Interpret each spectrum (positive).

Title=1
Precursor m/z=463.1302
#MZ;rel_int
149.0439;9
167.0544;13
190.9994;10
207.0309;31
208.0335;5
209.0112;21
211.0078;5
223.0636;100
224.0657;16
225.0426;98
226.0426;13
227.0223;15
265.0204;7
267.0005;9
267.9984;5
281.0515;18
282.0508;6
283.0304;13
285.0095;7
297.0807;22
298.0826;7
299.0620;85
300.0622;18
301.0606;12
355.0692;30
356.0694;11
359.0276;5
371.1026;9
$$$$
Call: Formula: undetermined. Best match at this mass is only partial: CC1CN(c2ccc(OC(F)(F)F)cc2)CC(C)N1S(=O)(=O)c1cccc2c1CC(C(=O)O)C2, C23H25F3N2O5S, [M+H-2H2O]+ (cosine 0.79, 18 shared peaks). Eluted at 530 s.

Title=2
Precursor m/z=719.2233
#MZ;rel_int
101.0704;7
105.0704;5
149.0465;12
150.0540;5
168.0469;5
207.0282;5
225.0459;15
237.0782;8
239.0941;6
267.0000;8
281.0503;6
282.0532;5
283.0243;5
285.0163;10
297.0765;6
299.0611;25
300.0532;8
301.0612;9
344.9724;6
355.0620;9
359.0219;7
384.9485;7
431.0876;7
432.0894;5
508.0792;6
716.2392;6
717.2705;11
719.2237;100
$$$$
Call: Small ions: 105.0704 C8H9+, 101.0704 C4H9N2O+. Formula: undetermined. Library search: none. Eluted at 528 s.

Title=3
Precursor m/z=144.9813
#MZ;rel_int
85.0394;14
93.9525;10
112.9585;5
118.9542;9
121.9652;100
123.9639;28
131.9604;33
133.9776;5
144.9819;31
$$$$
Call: Likely inorganic or metal-containing ion. Eluted at 526 s.

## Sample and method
MS platform: maXis
Method: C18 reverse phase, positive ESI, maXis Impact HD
Run type: blank
Title: HMP cultures full set
